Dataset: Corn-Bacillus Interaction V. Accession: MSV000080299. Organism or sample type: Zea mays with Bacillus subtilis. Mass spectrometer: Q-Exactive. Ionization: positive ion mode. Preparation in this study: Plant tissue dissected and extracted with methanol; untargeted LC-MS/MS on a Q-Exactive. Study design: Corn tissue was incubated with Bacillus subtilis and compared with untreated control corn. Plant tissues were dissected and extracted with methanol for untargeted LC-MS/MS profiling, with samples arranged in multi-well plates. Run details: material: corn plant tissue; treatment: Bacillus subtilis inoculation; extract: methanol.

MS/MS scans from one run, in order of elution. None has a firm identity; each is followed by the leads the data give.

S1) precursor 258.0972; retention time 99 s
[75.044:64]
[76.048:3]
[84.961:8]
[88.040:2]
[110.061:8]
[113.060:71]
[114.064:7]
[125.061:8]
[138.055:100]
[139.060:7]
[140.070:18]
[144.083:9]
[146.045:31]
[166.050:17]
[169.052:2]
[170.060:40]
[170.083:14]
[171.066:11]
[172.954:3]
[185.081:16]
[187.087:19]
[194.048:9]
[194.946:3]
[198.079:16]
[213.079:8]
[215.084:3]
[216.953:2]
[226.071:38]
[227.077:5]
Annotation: Tentative composition C11H16NO6+.
Annotated peaks: 75.044 = C3H7O2+ (loss of C8H9NO4) | 113.060 = C6H9O2+ (loss of C5H7NO4) | 138.055 = C7H8NO2+ (loss of C4H8O4) | 140.070 = C7H10NO2+ (loss of C4H6O4) | 146.045 = C5H8NO4+ (loss of C6H8O2) | 166.050 = C8H8NO3+ (loss of C3H8O3) | 185.081 = C9H13O4+ (loss of C2H3NO2) | 226.071 = C10H12NO5+ (loss of CH4O)

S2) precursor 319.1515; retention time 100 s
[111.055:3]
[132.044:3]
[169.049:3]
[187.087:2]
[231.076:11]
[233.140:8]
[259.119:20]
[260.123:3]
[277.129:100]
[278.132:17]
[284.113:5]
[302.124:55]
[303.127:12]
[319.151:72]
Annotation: Tentative composition C14H19N6O3+.
Annotated peaks: 231.076 = C12H11N2O3+ (loss of C2H8N4) | 233.140 = C12H17N4O+ (loss of C2H2N2O2) | 259.119 = C13H15N4O2+ (loss of CH4N2O) | 277.129 = C13H17N4O3+ (loss of CH2N2) | 284.113 = C14H14N5O2+ (loss of H2O + NH3) | 302.124 = C14H16N5O3+ (loss of NH3) | 319.151 = C14H19N6O3+ (precursor)

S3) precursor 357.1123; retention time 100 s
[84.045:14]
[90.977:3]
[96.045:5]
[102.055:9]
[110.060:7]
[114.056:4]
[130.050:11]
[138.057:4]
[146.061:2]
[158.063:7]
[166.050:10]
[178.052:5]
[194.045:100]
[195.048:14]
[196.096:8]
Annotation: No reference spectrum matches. No formula scored well. By mass alone: 130.050 C5H8NO3+, 110.060 C6H8NO+, 102.055 C4H8NO2+, 84.045 C4H6NO+.

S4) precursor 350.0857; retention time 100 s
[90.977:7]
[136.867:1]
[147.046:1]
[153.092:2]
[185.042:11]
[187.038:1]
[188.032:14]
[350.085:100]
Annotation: Tentative composition C14H17NNaO8+.
Annotated peaks: 185.042 = C6H10NaO5+ (loss of C8H7NO3) | 187.038 = C9H8NaO3+ (loss of C5H9NO5) | 188.032 = C8H7NNaO3+ (loss of C6H10O5) | 350.085 = C14H17NNaO8+ (precursor)

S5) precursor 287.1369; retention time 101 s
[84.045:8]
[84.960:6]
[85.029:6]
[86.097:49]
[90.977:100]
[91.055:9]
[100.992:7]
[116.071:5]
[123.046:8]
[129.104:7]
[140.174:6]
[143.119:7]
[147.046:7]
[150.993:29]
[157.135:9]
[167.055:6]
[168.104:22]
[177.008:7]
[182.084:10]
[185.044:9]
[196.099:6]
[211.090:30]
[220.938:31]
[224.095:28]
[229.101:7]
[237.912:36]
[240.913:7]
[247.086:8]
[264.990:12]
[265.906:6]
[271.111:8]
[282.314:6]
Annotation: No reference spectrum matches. No formula scored well. By mass alone: 116.071 C5H10NO2+, 91.055 C7H7+, 86.097 C5H12N+, 85.029 C4H5O2+.

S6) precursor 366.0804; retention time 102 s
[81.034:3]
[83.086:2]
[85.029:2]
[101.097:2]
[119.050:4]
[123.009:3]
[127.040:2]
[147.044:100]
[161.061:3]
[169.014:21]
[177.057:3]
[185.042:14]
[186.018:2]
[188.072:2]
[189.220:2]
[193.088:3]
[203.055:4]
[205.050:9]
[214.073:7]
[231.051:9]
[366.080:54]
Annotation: [M+Na]+ of C14H17NO9; a weak lead is DIBOA + O-Hex, O=C1C(OC2OC(CO)C(O)C(O)C2O)Oc2ccccc2N1O or something close to it. This scan alone may not settle the call.
Annotated peaks: 119.050 = C8H7O+ | 147.044 = C9H7O2+ | 169.014 = C7H5O5+ (loss of C7H12NNaO4) | 185.042 = C6H10NaO5+ (loss of C8H7NO4) | 205.050 = C11H9O4+ (loss of C3H8NNaO5) | 231.051 = C9H11O7+ (loss of C5H6NNaO2) | 366.080 = C14H17NNaO9+ (precursor)
Ranked candidates for C14H17NO9 [M+Na]+: 22% DIBOA + O-Hex, O=C1C(OC2OC(CO)C(O)C(O)C2O)Oc2ccccc2N1O | 4% O=C1C(O)Oc2ccccc2N1OC1OC(CO)C(O)C(O)C1O | 4% O=C1C(OC2OC(CO)C(O)C(O)C2O)c2ccccc2ON1O | 3% O=C1C(OC2C(CO)OC(O)C(O)C2O)Oc2ccccc2N1O | 67% not listed

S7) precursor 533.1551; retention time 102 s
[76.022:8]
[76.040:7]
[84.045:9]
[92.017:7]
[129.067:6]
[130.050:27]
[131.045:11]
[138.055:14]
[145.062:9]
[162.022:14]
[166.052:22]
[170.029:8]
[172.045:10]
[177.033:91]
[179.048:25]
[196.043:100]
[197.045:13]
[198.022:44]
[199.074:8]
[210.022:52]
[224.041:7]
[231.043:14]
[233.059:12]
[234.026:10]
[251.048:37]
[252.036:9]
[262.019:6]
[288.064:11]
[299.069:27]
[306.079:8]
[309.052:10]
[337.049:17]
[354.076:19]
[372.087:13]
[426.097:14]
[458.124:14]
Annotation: Ion C20H29N4O11S+, likely [M+H]+ of C20H28N4O11S; structure open.
Annotated peaks: 76.022 = C2H6NS+ | 76.040 = C2H6NO2+ | 84.045 = C4H6NO+ | 92.017 = C2H6NOS+ | 130.050 = C5H8NO3+ | 131.045 = C4H7N2O3+ | 138.055 = C7H8NO2+ | 162.022 = C5H8NO3S+ | 170.029 = C3H8NO7+ | 172.045 = C3H10NO7+ | 196.043 = C9H10NO2S+ | 198.022 = C8H8NO3S+ | 199.074 = C5H15N2O4S+ | 210.022 = C9H8NO3S+ | 224.041 = C6H10NO8+ | 252.036 = C7H10NO9+ | 262.019 = C8H8NO9+ | 299.069 = C12H15N2O5S+ | 309.052 = C10H15NO8S+• | 337.049 = C14H13N2O6S+ (loss of C6H16N2O5) | 354.076 = C14H16N3O6S+ (loss of C6H13NO5) | 372.087 = C14H18N3O7S+ (loss of C6H11NO4) | 426.097 = C17H20N3O8S+ (loss of C3H9NO3) | 458.124 = C18H24N3O9S+ (loss of C2H5NO2)

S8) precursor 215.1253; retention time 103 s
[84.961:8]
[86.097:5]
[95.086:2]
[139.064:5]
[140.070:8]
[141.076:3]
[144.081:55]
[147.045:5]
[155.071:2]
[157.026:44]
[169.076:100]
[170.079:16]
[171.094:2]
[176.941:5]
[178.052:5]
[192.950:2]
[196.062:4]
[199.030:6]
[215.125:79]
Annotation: Tentative composition C9H20NaO4+. This ion alone may not settle the call. Much of the strong signal is not assigned to this ion.
